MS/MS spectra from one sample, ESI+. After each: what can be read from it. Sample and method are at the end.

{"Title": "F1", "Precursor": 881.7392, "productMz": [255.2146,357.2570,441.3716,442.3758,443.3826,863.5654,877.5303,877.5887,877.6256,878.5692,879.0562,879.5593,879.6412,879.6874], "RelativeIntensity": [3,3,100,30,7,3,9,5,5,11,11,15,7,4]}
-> Ion formula probably C60H97O4+. This scan alone may not settle the call. Confidence 0.77. It comes off at 482 s.
Peaks:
- 441.3716 C30H49O2+

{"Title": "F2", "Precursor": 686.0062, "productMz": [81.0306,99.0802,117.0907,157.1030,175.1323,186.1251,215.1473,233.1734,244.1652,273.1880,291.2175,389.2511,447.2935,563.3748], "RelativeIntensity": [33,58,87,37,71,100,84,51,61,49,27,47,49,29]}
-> Fragments with one fitting formula: 117.0907 C6H13O2+, 99.0802 C6H11O+. It comes off at 483 s.

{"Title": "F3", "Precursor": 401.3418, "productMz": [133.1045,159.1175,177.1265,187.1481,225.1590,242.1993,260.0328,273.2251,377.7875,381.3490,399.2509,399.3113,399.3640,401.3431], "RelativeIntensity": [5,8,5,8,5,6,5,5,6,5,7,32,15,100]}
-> Composition C27H45O2+; not identified further. It comes off at 484 s.

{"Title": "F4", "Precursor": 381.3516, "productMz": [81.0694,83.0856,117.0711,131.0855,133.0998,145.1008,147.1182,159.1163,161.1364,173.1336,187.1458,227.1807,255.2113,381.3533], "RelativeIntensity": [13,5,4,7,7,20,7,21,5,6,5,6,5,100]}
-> Ion formula probably C28H45+. Confidence 0.67. It comes off at 487 s.
Peaks:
- 81.0694 C6H9+
- 83.0856 C6H11+
- 131.0855 C10H11+
- 145.1008 C11H13+
- 159.1163 C12H15+
- 255.2113 C19H27+ (loss of C9H18)
- 381.3533 C28H45+ (precursor)

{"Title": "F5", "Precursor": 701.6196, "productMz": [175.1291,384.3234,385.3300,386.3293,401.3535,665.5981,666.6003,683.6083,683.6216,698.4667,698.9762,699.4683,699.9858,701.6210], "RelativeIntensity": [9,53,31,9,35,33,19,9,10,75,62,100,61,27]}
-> Ion formula probably C44H81N2O4+. This scan alone may not settle the call. Some main peaks are unassigned, so the spectrum may be mixed. It comes off at 489 s.

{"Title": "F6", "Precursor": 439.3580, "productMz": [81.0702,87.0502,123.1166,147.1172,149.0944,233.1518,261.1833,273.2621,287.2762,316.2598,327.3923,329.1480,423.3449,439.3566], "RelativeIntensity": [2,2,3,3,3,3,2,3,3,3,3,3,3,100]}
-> Composition C30H47O2+; not identified further. This scan alone may not settle the call. It comes off at 492 s.

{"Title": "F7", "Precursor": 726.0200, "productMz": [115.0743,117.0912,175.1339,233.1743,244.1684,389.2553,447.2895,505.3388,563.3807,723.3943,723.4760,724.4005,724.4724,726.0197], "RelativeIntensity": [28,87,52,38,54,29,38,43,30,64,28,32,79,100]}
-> Fragments with one fitting formula: 117.0912 C6H13O2+. It comes off at 493 s.

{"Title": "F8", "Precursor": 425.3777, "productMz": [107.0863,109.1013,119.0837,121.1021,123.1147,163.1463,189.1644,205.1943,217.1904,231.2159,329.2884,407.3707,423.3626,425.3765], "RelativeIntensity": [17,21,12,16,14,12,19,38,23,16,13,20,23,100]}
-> Composition C30H49O+; not identified further. It comes off at 493 s.

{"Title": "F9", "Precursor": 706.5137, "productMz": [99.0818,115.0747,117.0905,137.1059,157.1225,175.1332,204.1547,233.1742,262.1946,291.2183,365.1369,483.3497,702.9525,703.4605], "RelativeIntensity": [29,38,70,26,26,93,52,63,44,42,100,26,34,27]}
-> Fragments with one fitting formula: 157.1225 C9H17O2+. It comes off at 495 s.

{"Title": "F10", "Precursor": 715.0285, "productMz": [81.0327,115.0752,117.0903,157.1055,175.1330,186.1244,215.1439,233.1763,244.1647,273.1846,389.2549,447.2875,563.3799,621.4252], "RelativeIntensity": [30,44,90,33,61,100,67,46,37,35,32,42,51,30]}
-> Fragments with one fitting formula: 115.0752 C6H11O2+. It comes off at 495 s.

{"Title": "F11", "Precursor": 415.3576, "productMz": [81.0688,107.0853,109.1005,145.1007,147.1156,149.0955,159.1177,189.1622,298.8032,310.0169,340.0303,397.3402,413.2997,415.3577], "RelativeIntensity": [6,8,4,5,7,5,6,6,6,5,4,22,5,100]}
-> Ion formula probably C28H47O2+. This scan alone may not settle the call. It comes off at 495 s.

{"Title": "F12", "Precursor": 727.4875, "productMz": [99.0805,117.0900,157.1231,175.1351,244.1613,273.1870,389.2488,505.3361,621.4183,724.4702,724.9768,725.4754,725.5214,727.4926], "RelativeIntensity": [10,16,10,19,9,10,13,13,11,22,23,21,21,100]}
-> Fragments with one fitting formula: 99.0805 C6H11O+. It comes off at 497 s.

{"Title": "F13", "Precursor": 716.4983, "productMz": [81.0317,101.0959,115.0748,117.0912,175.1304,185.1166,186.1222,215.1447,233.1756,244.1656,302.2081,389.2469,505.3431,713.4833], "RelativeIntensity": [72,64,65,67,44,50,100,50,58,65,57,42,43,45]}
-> Fragments with one fitting formula: 117.0912 C6H13O2+, 101.0959 C6H13O+. It comes off at 497 s.

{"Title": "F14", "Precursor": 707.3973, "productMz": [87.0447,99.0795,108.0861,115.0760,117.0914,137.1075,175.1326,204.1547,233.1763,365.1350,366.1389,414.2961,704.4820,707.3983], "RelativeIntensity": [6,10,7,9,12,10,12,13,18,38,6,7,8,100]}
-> Fragments with one fitting formula: 137.1075 C8H13N2+, 117.0914 C6H13O2+. It comes off at 497 s.

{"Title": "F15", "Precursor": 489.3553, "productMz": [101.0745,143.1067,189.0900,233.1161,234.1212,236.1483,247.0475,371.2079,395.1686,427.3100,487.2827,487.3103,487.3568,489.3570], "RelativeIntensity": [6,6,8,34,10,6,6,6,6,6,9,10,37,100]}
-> Composition C28H50NaO5+; not identified further. This scan alone may not settle the call. It comes off at 498 s.

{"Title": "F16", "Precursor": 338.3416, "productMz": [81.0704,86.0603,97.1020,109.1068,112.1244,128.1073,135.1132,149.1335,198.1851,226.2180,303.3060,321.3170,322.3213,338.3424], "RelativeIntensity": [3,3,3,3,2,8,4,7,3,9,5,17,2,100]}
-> Likely formula C22H43NO ([M+H]+, ion C22H44NO+). It comes off at 498 s.

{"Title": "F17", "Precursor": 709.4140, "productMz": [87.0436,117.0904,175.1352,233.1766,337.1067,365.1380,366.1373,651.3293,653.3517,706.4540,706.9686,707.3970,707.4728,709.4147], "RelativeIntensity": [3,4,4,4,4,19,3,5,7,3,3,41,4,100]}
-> Precursor loses C4H8 to 653.3517. Fragments with one fitting formula: 87.0436 C4H7O2+. It comes off at 499 s.

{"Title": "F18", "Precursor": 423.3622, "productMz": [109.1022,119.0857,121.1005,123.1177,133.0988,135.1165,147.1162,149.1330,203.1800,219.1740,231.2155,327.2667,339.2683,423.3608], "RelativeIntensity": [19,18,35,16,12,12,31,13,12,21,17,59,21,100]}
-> Likely formula C30H46O ([M+H]+, ion C30H47O+). It comes off at 499 s.

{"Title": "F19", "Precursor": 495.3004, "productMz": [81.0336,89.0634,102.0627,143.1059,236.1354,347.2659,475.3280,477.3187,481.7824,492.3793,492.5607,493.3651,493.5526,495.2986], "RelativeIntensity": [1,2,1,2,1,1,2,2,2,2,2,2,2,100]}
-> Composition C29H45NaO3P+; not identified further. This ion alone may not settle the call. It comes off at 500 s.

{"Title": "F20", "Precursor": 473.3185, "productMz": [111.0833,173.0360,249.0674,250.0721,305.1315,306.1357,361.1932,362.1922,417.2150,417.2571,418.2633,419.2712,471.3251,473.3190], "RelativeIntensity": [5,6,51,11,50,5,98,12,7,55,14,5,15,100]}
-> Likely formula C29H45O3P ([M+H]+, ion C29H46O3P+). It comes off at 500 s.

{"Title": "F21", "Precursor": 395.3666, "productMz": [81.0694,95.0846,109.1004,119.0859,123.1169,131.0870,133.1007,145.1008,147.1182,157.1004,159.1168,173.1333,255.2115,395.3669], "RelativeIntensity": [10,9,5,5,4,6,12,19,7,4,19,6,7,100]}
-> Ion formula probably C29H47+. Likely class: Steroids and steroid derivatives. Confidence 0.88. It comes off at 503 s.
Peaks:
- 81.0694 C6H9+
- 95.0846 C7H11+
- 109.1004 C8H13+
- 119.0859 C9H11+
- 123.1169 C9H15+
- 133.1007 C10H13+
- 145.1008 C11H13+
- 157.1004 C12H13+
- 159.1168 C12H15+
- 173.1333 C13H17+
- 255.2115 C19H27+ (loss of C10H20)
- 395.3669 C29H47+ (precursor)
Ranked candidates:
- 0.19 Ikshusterol, CCC(CCC(C)C1CCC2C3C(O)C=C4CC(O)CCC4(C)C3CCC12C)C(C)C as [M+H-2H2O]+
- 0.04 Stigmast-4-ene-3,6-diol, CCC(CCC(C)C1CCC2C3CC(O)C4=CC(O)CCC4(C)C3CCC12C)C(C)C as [M+H-2H2O]+
- 0.04 CCC(CCC(C)C1CCC2C3C=CC4=CC=CCC4(C)C3CCC12C)C(C)C as [M+H]+
- 0.73 something else

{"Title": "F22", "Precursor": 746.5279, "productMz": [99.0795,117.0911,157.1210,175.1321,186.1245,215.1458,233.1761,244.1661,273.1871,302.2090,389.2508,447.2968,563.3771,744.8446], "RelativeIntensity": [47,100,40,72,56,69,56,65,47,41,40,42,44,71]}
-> Fragments with one fitting formula: 117.0911 C6H13O2+. It comes off at 503 s.

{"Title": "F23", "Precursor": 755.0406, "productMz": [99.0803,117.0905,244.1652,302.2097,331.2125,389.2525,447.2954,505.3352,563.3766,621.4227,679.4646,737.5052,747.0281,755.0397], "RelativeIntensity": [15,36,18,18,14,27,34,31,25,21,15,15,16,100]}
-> Fragments with one fitting formula: 99.0803 C6H11O+. It comes off at 504 s.

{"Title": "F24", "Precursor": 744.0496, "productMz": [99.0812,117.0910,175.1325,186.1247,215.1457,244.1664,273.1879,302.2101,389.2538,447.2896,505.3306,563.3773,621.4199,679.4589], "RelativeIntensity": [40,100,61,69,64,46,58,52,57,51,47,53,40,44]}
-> Fragments with one fitting formula: 117.0910 C6H13O2+. It comes off at 505 s.

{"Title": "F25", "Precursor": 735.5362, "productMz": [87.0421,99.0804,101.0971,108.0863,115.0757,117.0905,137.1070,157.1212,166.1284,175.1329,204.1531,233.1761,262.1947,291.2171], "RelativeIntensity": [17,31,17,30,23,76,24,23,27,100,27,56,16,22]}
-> Fragments with one fitting formula: 137.1070 C8H13N2+, 115.0757 C6H11O2+, 99.0804 C6H11O+. It comes off at 506 s.

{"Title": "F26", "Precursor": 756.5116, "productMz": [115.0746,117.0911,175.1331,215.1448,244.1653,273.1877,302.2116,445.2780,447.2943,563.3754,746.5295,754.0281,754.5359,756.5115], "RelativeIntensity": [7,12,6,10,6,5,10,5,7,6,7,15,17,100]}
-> Fragments with one fitting formula: 117.0911 C6H13O2+. It comes off at 508 s.

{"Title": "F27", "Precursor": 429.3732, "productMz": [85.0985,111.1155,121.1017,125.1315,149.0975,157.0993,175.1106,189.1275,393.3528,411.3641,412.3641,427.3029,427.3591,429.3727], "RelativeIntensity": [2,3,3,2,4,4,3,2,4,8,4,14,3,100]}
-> Ion formula probably C29H49O2+. It comes off at 509 s.

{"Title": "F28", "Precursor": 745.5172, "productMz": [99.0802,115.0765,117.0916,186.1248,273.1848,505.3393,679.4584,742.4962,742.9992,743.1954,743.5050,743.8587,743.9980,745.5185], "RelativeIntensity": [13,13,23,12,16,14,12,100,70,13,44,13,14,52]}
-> Fragments with one fitting formula: 117.0916 C6H13O2+, 99.0802 C6H11O+. It comes off at 509 s.

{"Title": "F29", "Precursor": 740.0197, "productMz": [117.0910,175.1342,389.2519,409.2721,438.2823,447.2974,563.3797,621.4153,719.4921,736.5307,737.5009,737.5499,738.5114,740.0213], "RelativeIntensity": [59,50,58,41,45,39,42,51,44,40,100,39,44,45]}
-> Fragments with one fitting formula: 117.0910 C6H13O2+. It comes off at 510 s.

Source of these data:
Source: Homo sapiens
Acquired on: maXis
Study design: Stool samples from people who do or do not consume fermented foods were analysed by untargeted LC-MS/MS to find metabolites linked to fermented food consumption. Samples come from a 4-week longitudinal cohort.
Run details: material: feces
Title: Danone fermentation study
